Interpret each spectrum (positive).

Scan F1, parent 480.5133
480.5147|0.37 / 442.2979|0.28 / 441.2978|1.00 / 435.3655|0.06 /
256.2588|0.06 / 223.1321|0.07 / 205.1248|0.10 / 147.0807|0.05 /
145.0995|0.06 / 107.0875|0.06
Ion formula probably C32H66NO+. Some main peaks are unassigned, so the spectrum may be mixed. Observed at 637 s.

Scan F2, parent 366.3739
366.3741|1.00 [C24H48NO+ precursor] / 310.3093|0.01 [C20H40NO+ (loss of C4H8)] / 226.2175|0.01 [C14H28NO+ (loss of C10H20)] / 212.2009|0.02 [C13H26NO+ (loss of C11H22)] /
198.1850|0.02 [C12H24NO+ (loss of C12H24)] / 184.1696|0.01 [C11H22NO+ (loss of C13H26)] / 156.1375|0.01 [C9H18NO+] / 142.1239|0.02 /
131.1627|0.01 / 130.1592|0.11 [C8H20N+]
Likely formula C24H47NO ([M+H]+, ion C24H48NO+). Likely class: Fatty Acyls. Observed at 638 s.
Structure candidates for C24H47NO [M+H]+, most likely first: CCCCCCC=CCCCCCCCC(=O)NCCCCCCCC (in silico), p=10%; something else, p=90%

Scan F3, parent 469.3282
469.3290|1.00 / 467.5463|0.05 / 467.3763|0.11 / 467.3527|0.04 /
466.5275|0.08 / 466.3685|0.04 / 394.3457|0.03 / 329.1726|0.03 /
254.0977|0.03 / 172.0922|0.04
Ion formula probably C28H46NaO4+. This ion alone may not settle the call. Observed at 659 s.

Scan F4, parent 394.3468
394.3469|1.00 [C28H44N+ precursor] / 392.3882|0.13 / 324.2602|0.01 / 323.2612|0.04 [C23H33N+•] /
322.2519|0.04 [C23H32N+ (loss of C5H12)] / 313.1637|0.01 / 198.1819|0.01 / 135.0994|0.02 /
134.0967|0.21 [C9H12N+] / 130.1601|0.01 [C8H20N+]
[M+H]+ of C28H43N, probably DODPA, CC(C)(C)CC(C)(C)c1ccc(Nc2ccc(C(C)(C)CC(C)(C)C)cc2)cc1. Likely class: Benzene and substituted derivatives. This scan alone may not settle the call. Observed at 658 s.
Structure candidates for C28H43N [M+H]+, most likely first: DODPA, CC(C)(C)CC(C)(C)c1ccc(Nc2ccc(C(C)(C)CC(C)(C)C)cc2)cc1, p=72%; CCC(C)CC(C)(C)c1ccc(Nc2ccc(C(C)(C)CC(C)(C)C)cc2)cc1, p=7%; something else, p=21%

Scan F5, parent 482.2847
482.2849|1.00 [C36H36N+ precursor] / 379.2229|0.04 / 378.2215|0.15 [C28H28N+ (loss of C8H8)] / 377.2142|0.07 [C28H27N+•] /
363.1931|0.05 / 362.1913|0.26 [C27H24N+ (loss of C9H12)] / 284.1438|0.14 [C21H18N+ (loss of C15H18)] / 106.0734|0.06 /
105.0706|0.49 [C8H9+] / 103.0551|0.06 [C8H7+]
Tentatively N,4-bis(1-phenylethyl)-N-[4-(1-phenylethyl)phenyl]aniline, CC(c1ccccc1)c1ccc(N(c2ccc(C(C)c3ccccc3)cc2)C(C)c2ccccc2)cc1 or a related isomer (C36H35N, [M+H]+). Observed at 580 s.
Structure candidates for C36H35N [M+H]+, most likely first: N,4-bis(1-phenylethyl)-N-[4-(1-phenylethyl)phenyl]aniline, CC(c1ccccc1)c1ccc(N(c2ccc(C(C)c3ccccc3)cc2)C(C)c2ccccc2)cc1, p=34%; something else, p=66%

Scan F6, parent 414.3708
414.3719|1.00 [C26H49NNaO+ precursor] / 411.3015|0.02 / 301.1383|0.02 / 279.2654|0.02 [C17H36NaO+ (loss of C9H13N)] /
149.0208|0.02 / 135.1141|0.03 / 123.1161|0.02 [C9H15+] / 121.0992|0.02
Tentatively N-octyloctadeca-9,12-dienamide, CCCCCC=CCC=CCCCCCCCC(=O)NCCCCCCCC or a related isomer (C26H49NO, [M+Na]+). This ion alone may not settle the call. Observed at 647 s.

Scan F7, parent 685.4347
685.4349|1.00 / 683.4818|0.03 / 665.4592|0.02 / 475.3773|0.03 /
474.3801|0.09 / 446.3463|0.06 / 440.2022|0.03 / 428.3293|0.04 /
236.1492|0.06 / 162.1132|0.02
Ion formula probably C42H63NaO4P+. This ion alone may not settle the call. Observed at 672 s.

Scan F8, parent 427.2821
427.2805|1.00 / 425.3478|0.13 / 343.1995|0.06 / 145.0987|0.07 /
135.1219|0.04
Ion formula probably C25H40NaO4+. This scan alone may not settle the call. Observed at 605 s.

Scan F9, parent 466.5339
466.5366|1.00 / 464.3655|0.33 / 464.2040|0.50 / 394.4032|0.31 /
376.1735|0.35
Ion formula probably C32H68N+. This scan alone may not settle the call. Some main peaks are unassigned, so the spectrum may be mixed. Observed at 694 s.

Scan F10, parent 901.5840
901.5834|0.95 [C56H77N4O6+ precursor] / 624.2878|0.20 / 623.2859|0.61 [C36H39N4O6+] / 622.2761|0.13 [C36H38N4O6+•] /
592.2630|0.42 / 591.2602|1.00 [C35H35N4O5+] / 564.2689|0.19 / 563.2645|0.56 [C34H35N4O4+] /
559.2340|0.20 [C34H31N4O4+] / 531.2399|0.26 [C33H31N4O3+]
Ion formula probably C56H77N4O6+. This scan alone may not settle the call. Observed at 702 s.
Structure candidates for C56H76N4O6 [M+H]+, most likely first: C=CC1=C(C)C2=NC1=CC1=NC(=CC3=C(C)C4=C(O)C(OC)(C(=O)OC)C(=C5NC(=C2)C(C)C5CCC(=O)OCC=C(C)CCCC(C)CCCC(C)CCCC(C)C)C4=N3)C(CC)=C1C, p=12%; something else, p=88%

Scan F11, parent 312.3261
312.3255|1.00 [C20H42NO+ precursor] / 257.2673|0.05 / 256.2650|0.14 [C16H34NO+ (loss of C4H8)] / 200.1991|0.06 /
182.1962|0.03 / 130.1602|0.05 [C8H20N+ (loss of C12H22O)]
Likely formula C20H41NO ([M+H]+, ion C20H42NO+). Likely class: Fatty Acyls. Observed at 576 s.
Structure candidates for C20H41NO [M+H]+, most likely first: N,N-dibutyldodecanamide, CCCCCCCCCCCC(=O)N(CCCC)CCCC, p=30%; N,N-di(butan-2-yl)dodecanamide, CCCCCCCCCCCC(=O)N(C(C)CC)C(C)CC, p=8%; something else, p=62%

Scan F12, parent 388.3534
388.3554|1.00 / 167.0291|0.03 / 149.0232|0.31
Composition C24H47NNaO+; not identified further. This ion alone may not settle the call. Observed at 637 s.

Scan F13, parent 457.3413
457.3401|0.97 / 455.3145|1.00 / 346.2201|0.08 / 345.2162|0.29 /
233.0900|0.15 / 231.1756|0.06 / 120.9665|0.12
Composition C24H51NaO4P+; not identified further. Observed at 655 s.

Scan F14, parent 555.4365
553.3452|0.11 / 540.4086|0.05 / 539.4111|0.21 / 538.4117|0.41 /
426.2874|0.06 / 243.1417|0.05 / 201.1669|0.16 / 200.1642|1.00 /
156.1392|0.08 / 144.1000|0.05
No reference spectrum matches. No formula scored well. Losses from the precursor: NH3 to 538.4117. Fragments with one fitting formula: 156.1392 C9H18NO+. Observed at 571 s.

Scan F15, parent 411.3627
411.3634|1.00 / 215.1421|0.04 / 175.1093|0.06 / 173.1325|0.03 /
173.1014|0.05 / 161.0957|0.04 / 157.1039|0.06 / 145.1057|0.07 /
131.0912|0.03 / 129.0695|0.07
Ion formula probably C29H47O+. Observed at 727 s.

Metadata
Sample origin: Cyanobacteria
Instrument: maXis
Data set: Cyanobacteria Plate 32 33 34
Tags: cyanobacterial extracts
